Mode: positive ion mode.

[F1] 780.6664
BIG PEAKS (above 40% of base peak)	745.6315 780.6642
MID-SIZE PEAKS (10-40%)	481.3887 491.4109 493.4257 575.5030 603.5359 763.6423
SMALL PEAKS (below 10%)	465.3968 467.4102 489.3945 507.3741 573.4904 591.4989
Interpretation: Ion formula probably C47H90NO7+. It comes off at 8.0 min.
Annotated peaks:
  m/z 465.3968 C29H53O4+
  m/z 467.4102 C29H55O4+
  m/z 481.3887 C29H53O5+
  m/z 491.4109 C31H55O4+
  m/z 493.4257 C31H57O4+
  m/z 575.5030 C37H67O4+
  m/z 591.4989 C37H67O5+ (C10H23NO2 lost)
  m/z 603.5359 C39H71O4+ (C8H19NO3 lost)
  m/z 745.6315 C47H85O6+ (H2O + NH3 lost)
  m/z 763.6423 C47H87O7+ (NH3 lost)
  m/z 780.6642 C47H90NO7+ (precursor)

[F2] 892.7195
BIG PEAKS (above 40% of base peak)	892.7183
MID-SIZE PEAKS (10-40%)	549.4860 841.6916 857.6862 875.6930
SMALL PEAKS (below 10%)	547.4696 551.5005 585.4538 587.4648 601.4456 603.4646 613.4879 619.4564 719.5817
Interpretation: Neutral losses: NH3 to 875.6930, H2O + NH3 to 857.6862. It comes off at 8.0 min.

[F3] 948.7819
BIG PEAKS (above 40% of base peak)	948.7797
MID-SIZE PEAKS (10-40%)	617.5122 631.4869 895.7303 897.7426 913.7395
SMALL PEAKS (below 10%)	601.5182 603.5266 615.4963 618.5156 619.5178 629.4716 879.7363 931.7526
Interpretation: Ion formula probably C57H106NO9+. (p = 0.53). It comes off at 8.0 min.
Annotated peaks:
  m/z 601.5182 C39H69O4+
  m/z 615.4963 C39H67O5+
  m/z 617.5122 C39H69O5+
  m/z 619.5178 C35H71O8+
  m/z 895.7303 C57H99O7+ (2 H2O + NH3 lost)
  m/z 931.7526 C57H103O9+ (NH3 lost)
  m/z 948.7797 C57H106NO9+ (precursor)

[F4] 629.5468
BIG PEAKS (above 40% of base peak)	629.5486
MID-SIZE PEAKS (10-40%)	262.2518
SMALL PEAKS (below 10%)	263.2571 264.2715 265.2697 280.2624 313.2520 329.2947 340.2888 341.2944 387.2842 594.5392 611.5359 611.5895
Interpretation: The ion is C41H73O4+. It comes off at 8.0 min.

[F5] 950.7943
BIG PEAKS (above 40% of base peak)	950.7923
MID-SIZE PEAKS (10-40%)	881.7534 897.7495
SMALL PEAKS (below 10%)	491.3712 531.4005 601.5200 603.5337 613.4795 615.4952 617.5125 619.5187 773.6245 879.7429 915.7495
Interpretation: Ion formula probably C57H108NO9+. (p = 0.61). It comes off at 8.0 min.
Annotated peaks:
  m/z 601.5200 C39H69O4+
  m/z 603.5337 C39H71O4+
  m/z 617.5125 C39H69O5+
  m/z 619.5187 C35H71O8+
  m/z 879.7429 C57H99O6+ (H9NO3 lost)
  m/z 897.7495 C57H101O7+ (2 H2O + NH3 lost)
  m/z 950.7923 C57H108NO9+ (precursor)

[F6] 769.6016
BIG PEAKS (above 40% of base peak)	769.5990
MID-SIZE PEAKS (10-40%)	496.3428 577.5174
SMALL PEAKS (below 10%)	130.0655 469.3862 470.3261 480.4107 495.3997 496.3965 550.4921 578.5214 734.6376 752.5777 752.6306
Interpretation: Neutral losses: NH3 to 752.5777. Small ions: 130.0655 C9H8N+. It comes off at 8.1 min.

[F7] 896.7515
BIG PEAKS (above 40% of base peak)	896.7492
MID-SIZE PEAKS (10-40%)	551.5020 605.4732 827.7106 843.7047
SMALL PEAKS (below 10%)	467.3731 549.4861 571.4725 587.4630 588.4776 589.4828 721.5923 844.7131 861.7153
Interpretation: Neutral losses: H2O + NH3 to 861.7153. It comes off at 8.1 min.

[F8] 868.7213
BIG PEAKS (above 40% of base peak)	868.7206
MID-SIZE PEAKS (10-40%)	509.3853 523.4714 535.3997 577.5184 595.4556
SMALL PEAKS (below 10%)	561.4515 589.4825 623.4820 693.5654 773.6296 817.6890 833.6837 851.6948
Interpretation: Neutral losses: NH3 to 851.6948, H2O + NH3 to 833.6837. It comes off at 8.2 min.

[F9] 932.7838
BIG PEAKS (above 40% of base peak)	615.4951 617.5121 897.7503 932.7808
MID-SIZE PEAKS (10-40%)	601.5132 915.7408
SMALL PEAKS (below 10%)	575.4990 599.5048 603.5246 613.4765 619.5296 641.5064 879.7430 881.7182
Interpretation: Neutral losses: H2O + NH3 to 897.7503. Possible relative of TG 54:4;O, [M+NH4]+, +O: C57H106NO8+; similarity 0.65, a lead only. It comes off at 8.2 min.

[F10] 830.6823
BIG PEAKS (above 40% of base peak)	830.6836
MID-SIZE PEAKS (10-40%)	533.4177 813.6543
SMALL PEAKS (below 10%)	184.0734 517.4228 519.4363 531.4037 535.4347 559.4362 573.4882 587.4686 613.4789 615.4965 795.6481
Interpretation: Ion C51H92NO7+, likely [M+NH4]+ of C51H88O7; structure open. Likely class: Glycerolipids. (p = 0.86). It comes off at 8.2 min.
Annotated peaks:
  m/z 517.4228 C33H57O4+
  m/z 519.4363 C33H59O4+
  m/z 531.4037 C33H55O5+
  m/z 533.4177 C33H57O5+
  m/z 535.4347 C33H59O5+
  m/z 559.4362 C35H59O5+
  m/z 573.4882 C37H65O4+
  m/z 587.4686 C37H63O5+
  m/z 613.4789 C39H65O5+
  m/z 615.4965 C39H67O5+
  m/z 795.6481 C51H87O6+ (H2O + NH3 lost)
  m/z 813.6543 C51H89O7+ (NH3 lost)
  m/z 830.6836 C51H92NO7+ (precursor)

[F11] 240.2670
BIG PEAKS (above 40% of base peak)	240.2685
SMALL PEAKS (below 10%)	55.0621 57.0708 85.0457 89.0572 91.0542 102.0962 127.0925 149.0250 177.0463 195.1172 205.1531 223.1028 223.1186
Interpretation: Unassigned. It comes off at 8.3 min.

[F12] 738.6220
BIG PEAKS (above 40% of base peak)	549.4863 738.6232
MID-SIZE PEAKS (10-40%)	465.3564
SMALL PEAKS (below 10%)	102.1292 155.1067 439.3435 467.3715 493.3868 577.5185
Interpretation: Formula candidates: C44H84NO7+, score 0.78. Assuming C44H84NO7+: main product ions: 577.5185 C37H69O4+, 549.4863 C35H65O4+, 467.3715 C28H51O5+, 465.3564 C28H49O5+, 155.1067 C9H15O2+. It comes off at 8.3 min.

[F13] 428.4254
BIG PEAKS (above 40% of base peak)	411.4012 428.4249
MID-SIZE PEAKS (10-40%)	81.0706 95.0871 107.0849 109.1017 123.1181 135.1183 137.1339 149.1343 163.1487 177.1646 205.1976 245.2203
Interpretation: The ion is C30H54N+. A better scan would help confirm this. (p = 0.97). It comes off at 8.4 min.
Annotated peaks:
  m/z 81.0706 C6H9+
  m/z 107.0849 C8H11+
  m/z 109.1017 C8H13+
  m/z 123.1181 C9H15+
  m/z 163.1487 C12H19+
  m/z 177.1646 C13H21+
  m/z 411.4012 C30H51+ (NH3 lost)
  m/z 428.4249 C30H54N+ (precursor)

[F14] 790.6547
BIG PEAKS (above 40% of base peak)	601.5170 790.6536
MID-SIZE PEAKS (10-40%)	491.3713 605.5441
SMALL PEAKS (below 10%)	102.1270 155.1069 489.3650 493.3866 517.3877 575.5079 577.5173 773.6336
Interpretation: Ion formula probably C48H88NO7+. It comes off at 8.5 min.
Annotated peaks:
  m/z 155.1069 C9H15O2+
  m/z 491.3713 C30H51O5+
  m/z 493.3866 C30H53O5+
  m/z 517.3877 C32H53O5+
  m/z 575.5079 C37H67O4+
  m/z 577.5173 C37H69O4+
  m/z 601.5170 C39H69O4+ (C9H19NO3 lost)
  m/z 773.6336 C48H85O7+ (NH3 lost)
  m/z 790.6536 C48H88NO7+ (precursor)

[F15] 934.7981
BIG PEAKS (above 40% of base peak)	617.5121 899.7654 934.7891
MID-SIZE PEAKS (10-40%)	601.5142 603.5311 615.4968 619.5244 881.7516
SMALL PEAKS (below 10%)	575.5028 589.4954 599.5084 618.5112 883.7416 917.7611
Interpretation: Neutral losses: H2O + NH3 to 899.7654. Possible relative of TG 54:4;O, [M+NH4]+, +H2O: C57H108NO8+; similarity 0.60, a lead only. It comes off at 8.5 min.

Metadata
Source: Homo sapiens
Time: 7 days
Method: positive ion mode
Material: white adipose tissue
Dose: 1 uM
Title: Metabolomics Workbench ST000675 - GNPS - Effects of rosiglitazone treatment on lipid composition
Keywords: Metabolomics Workbench, ST000675, MS analysis
